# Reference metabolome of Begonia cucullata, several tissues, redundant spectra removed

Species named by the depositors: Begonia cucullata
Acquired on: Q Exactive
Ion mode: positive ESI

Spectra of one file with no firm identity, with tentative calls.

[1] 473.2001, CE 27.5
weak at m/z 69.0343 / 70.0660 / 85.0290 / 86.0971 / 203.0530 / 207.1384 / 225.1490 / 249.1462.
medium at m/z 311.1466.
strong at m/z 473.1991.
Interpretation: Low-mass fragments fit 86.0971 C5H12N+, 85.0290 C4H5O2+. No formula scored well. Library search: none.

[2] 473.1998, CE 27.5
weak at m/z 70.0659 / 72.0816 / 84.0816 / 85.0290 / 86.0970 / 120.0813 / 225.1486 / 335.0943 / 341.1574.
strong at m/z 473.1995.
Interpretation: Precursor loses C5H8O4 to 341.1574. Low-mass fragments fit 120.0813 C8H10N+, 86.0970 C5H12N+, 85.0290 C4H5O2+. No formula scored well. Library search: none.

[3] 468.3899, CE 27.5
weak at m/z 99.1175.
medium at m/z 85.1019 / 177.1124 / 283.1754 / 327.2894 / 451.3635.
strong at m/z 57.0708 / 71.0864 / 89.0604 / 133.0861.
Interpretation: [M+NH4]+ of C24H50O7; a weak lead is Hexaethylene glycol monododecyl ether, CCCCCCCCCCCCOCCOCCOCCOCCOCCOCCO or something close to it. Likely class: Organooxygen compounds. Estimated probability 0.56.
Structure candidates for C24H50O7 [M+NH4]+, most likely first: Hexaethylene glycol monododecyl ether, CCCCCCCCCCCCOCCOCCOCCOCCOCCOCCO (0.56) | something else (0.44)
Peak assignments: 57.0708 C4H9+ | 71.0864 C5H11+ | 85.1019 C6H13+ | 99.1175 C7H15+ | 283.1754 C12H27O7+ (loss of C12H27N) | 451.3635 C24H51O7+ (loss of NH3)

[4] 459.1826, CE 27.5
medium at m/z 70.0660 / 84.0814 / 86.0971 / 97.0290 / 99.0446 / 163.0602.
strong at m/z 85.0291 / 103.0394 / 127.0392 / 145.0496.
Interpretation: Low-mass fragments fit 127.0392 C6H7O3+, 103.0394 C4H7O3+, 99.0446 C5H7O2+, 97.0290 C5H5O2+, 86.0971 C5H12N+, 85.0291 C4H5O2+, 84.0814 C5H10N+. No formula scored well. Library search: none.

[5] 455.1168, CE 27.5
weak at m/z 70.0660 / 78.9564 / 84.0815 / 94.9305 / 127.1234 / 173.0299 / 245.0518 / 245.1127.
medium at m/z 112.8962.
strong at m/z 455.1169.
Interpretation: Low-mass fragments fit 127.1234 C7H15N2+, 84.0815 C5H10N+. No formula scored well. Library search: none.

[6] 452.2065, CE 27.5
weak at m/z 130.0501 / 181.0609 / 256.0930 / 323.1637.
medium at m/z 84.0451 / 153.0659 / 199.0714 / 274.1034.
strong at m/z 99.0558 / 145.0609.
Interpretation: Likely formula C18H33N3O8S ([M+H]+, ion C18H34N3O8S+). Likely class: Carboxylic acids and derivatives. Estimated probability 0.80.
Structure candidates for C18H33N3O8S [M+H]+, most likely first: CCCCCCCCS(=O)(=O)CC(NC(=O)CCC(N)C(=O)O)C(=O)NCC(=O)O (in silico) (0.16) | something else (0.84)
Peak assignments: 84.0451 C4H6NO+ | 99.0558 C4H7N2O+ | 130.0501 C5H8NO3+ | 145.0609 C5H9N2O3+ | 153.0659 C7H9N2O2+ | 181.0609 C8H9N2O3+ | 199.0714 C8H11N2O4+ | 256.0930 C10H14N3O5+ (loss of C8H20O3S) | 274.1034 C10H16N3O6+ (loss of C8H18O2S) | 323.1637 C13H27N2O5S+ (loss of C5H7NO3)

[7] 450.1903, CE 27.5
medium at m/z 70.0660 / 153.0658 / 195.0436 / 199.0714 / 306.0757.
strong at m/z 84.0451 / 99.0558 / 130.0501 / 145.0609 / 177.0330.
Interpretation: Likely formula C18H31N3O8S ([M+H]+, ion C18H32N3O8S+). Likely class: Carboxylic acids and derivatives. Estimated probability 0.80.
Peak assignments: 70.0660 C4H8N+ | 84.0451 C4H6NO+ | 99.0558 C4H7N2O+ | 130.0501 C5H8NO3+ | 145.0609 C5H9N2O3+ | 153.0658 C7H9N2O2+ | 199.0714 C8H11N2O4+ | 306.0757 C10H16N3O6S+ (loss of C8H16O2)

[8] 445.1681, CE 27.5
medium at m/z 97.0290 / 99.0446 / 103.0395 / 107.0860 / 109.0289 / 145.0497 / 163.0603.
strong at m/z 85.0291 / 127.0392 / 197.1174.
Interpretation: Low-mass fragments fit 163.0603 C6H11O5+, 145.0497 C6H9O4+, 127.0392 C6H7O3+, 109.0289 C6H5O2+, 107.0860 C8H11+, 103.0395 C4H7O3+, 99.0446 C5H7O2+, 97.0290 C5H5O2+, 85.0291 C4H5O2+. No formula scored well. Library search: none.
